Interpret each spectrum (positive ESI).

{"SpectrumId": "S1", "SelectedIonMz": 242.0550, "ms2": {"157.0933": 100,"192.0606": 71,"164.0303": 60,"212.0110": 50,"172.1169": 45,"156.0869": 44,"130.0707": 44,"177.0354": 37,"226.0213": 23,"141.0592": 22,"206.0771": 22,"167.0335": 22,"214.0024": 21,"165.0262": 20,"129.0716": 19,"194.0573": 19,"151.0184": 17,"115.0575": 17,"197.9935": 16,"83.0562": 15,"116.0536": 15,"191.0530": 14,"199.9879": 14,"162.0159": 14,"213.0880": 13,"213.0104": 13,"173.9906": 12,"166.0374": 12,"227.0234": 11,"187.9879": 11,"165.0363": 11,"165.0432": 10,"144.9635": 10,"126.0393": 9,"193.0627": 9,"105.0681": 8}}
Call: Neutral losses: HCl to 206.0771, C5H8 to 173.9906. Formula: undetermined. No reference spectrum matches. Observed at 10.2 min.

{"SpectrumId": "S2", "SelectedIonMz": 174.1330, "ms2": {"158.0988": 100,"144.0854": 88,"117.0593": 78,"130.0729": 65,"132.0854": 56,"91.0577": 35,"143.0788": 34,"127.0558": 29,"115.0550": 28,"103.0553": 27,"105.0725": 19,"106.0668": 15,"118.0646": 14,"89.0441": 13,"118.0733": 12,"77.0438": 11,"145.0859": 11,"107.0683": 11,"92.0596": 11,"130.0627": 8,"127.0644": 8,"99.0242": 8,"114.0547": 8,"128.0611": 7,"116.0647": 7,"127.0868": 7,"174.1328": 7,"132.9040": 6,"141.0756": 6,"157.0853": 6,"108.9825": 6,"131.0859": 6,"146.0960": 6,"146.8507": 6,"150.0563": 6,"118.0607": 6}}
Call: Neutral losses: C3H6 to 132.0854. Formula: undetermined. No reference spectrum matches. Observed at 10.3 min.

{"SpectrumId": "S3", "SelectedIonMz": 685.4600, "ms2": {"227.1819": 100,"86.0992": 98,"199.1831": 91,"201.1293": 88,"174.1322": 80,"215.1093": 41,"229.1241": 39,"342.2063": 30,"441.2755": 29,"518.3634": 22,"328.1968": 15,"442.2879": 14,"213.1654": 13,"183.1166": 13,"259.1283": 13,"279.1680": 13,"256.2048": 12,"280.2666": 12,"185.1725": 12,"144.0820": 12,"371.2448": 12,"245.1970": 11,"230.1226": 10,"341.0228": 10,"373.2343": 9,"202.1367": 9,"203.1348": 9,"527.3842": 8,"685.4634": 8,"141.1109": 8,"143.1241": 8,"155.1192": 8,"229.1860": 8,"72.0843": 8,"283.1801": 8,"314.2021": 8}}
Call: Fragments with one fitting formula: 155.1192 C8H15N2O+, 144.0820 C10H10N+. Formula: undetermined. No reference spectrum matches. Observed at 10.4 min.

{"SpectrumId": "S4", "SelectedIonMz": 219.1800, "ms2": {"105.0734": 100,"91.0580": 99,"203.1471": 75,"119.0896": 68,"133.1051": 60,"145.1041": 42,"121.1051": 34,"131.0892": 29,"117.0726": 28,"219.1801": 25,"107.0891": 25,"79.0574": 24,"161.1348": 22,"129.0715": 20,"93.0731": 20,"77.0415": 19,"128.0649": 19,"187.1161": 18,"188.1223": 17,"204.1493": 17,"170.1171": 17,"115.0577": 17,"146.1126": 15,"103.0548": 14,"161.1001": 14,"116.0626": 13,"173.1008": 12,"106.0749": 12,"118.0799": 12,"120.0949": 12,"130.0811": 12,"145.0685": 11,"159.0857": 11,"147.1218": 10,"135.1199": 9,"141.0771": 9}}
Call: Formula: undetermined. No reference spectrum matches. Observed at 10.5 min.

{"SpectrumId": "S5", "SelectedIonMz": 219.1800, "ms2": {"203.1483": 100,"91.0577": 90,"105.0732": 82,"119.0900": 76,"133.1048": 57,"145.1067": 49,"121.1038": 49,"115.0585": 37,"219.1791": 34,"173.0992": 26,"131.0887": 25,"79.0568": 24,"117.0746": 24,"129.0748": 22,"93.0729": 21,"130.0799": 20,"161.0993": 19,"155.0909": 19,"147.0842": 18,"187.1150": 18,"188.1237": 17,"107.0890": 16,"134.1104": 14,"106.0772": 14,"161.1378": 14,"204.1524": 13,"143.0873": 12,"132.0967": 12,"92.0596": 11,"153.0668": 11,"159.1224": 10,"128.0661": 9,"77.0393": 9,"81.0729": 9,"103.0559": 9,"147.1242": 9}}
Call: Formula: undetermined. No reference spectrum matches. Observed at 10.5 min.

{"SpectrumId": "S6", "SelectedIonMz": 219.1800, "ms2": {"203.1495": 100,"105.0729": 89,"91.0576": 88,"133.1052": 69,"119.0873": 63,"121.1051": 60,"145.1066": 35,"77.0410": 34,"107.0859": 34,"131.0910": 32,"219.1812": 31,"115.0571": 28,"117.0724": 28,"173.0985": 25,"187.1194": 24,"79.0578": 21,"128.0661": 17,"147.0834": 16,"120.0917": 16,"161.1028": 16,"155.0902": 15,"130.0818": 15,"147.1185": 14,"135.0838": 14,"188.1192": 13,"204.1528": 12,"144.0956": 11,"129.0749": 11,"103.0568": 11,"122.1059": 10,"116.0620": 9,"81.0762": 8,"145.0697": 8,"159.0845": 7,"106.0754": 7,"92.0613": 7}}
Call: Formula: undetermined. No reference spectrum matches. Observed at 10.5 min.

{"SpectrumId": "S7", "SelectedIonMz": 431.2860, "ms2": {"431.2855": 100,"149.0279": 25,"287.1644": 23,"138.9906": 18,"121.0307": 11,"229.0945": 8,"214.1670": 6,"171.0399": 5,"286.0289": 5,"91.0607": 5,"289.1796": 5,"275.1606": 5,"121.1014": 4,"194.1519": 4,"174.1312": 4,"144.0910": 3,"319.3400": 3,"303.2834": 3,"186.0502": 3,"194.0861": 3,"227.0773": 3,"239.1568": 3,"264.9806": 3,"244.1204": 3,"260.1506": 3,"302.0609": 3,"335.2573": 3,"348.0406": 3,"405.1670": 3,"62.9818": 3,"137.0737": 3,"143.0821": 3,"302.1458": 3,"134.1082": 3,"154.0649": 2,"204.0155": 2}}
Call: Fragments with one fitting formula: 143.0821 C6H11N2O2+, 121.1014 C9H13+. Formula: undetermined. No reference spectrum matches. Observed at 10.5 min.

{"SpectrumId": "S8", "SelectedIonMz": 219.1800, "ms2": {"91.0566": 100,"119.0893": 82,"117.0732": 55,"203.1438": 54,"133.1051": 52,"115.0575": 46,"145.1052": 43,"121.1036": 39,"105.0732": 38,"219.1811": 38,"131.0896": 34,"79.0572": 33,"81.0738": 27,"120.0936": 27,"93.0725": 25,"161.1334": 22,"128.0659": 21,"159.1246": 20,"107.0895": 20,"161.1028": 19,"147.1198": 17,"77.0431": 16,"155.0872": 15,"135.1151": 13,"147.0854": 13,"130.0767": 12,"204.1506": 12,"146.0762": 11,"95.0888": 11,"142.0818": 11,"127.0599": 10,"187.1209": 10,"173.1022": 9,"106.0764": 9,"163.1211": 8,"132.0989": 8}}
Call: Fragments with one fitting formula: 159.1246 C6H15N4O+. Formula: undetermined. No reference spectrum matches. Observed at 10.5 min.

{"SpectrumId": "S9", "SelectedIonMz": 174.1330, "ms2": {"144.0848": [100, "C7H14NS+ (C2H6 lost)"],"117.0612": 59,"130.0686": [51, "C6H12NS+ (C3H8 lost)"],"158.1010": [37, "C8H16NS+ (CH4 lost)"],"91.0583": [31, "C4H11S+ (C5H9N lost)"],"132.0851": [22, "C6H14NS+ (C3H6 lost)"],"145.0892": 18,"118.0707": 15,"115.0568": 14,"127.0567": 14,"143.0766": 14,"131.0734": 9,"77.0416": [9, "C3H9S+ (C6H11N lost)"],"106.0673": 6,"142.0692": 6,"103.0577": [6, "C5H11S+ (C4H9N lost)"],"159.1117": 4,"92.0620": 4,"141.0746": 3,"116.0615": 3}}
Call: Ion formula probably C9H20NS+. The call may need more than this one scan. Observed at 10.5 min.

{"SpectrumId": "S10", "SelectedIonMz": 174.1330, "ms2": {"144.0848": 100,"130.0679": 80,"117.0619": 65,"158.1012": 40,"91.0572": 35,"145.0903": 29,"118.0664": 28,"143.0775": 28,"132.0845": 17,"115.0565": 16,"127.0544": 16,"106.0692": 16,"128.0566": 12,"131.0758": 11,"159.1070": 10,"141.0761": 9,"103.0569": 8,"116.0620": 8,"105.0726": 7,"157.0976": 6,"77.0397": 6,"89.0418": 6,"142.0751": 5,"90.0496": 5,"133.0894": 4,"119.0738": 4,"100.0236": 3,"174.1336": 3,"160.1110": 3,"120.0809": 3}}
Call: Neutral losses: C3H6 to 132.0845, C5H8 to 106.0692. Formula: undetermined. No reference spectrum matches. Observed at 10.5 min.

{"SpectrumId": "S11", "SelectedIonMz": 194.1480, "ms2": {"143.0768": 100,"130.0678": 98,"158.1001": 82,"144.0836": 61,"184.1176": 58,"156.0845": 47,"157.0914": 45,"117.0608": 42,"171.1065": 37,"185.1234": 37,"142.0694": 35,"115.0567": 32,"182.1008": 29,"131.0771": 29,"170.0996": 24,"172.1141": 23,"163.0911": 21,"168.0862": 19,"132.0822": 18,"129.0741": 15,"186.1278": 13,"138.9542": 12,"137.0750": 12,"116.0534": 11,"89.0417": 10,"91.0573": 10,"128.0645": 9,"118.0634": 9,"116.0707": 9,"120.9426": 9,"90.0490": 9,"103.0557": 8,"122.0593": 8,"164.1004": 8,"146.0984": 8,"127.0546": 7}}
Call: Formula: undetermined. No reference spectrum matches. Observed at 10.5 min.

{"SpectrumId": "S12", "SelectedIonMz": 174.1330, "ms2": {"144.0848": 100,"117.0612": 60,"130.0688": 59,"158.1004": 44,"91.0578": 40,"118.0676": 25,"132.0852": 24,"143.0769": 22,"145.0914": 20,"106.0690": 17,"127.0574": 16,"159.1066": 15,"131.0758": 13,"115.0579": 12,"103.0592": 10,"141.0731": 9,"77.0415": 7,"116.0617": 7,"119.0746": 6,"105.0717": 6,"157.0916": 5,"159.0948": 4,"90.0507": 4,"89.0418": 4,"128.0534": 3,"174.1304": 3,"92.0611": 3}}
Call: Neutral losses: C3H6 to 132.0852, C3H9N to 115.0579, C5H8 to 106.0690. Ranked ion formulas (unconfirmed): C9H20NS+ 0.48. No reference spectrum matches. Observed at 10.5 min.

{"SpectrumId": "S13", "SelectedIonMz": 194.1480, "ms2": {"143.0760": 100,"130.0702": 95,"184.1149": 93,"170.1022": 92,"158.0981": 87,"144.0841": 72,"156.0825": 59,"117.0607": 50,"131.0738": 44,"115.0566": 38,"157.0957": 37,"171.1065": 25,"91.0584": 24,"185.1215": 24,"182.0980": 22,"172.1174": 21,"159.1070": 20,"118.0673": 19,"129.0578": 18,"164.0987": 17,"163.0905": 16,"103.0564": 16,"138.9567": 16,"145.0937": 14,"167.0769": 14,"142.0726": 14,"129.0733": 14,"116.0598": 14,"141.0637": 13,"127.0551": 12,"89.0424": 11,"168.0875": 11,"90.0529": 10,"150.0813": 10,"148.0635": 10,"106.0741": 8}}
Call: Formula: undetermined. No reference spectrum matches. Observed at 10.6 min.

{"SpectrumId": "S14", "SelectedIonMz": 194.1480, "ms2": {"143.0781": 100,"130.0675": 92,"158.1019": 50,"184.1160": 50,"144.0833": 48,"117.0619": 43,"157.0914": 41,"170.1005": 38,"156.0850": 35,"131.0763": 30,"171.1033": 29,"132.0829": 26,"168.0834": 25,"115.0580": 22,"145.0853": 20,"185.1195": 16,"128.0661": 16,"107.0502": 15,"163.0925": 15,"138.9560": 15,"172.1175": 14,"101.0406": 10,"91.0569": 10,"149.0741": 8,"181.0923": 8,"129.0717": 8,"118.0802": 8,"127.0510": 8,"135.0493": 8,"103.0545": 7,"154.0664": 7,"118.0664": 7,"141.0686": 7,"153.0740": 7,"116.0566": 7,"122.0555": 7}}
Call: Formula: undetermined. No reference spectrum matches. Observed at 10.6 min.

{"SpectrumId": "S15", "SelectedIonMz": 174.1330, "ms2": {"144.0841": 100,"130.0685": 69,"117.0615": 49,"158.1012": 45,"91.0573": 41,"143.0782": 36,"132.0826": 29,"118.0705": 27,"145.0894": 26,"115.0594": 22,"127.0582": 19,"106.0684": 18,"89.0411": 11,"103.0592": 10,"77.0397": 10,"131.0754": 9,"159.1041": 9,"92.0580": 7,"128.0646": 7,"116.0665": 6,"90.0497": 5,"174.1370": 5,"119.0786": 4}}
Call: Neutral losses: C4H8 to 118.0705, C3H9N to 115.0594. Formula: undetermined. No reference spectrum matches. Observed at 10.6 min.

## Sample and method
Organism: Bacillus velezensis
MS platform: Xevo G2 Q-Tof
Preparation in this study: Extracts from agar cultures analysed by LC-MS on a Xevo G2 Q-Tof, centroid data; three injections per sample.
Sample: medium: PDA; treatment: monoculture (no co-culture partner)
Data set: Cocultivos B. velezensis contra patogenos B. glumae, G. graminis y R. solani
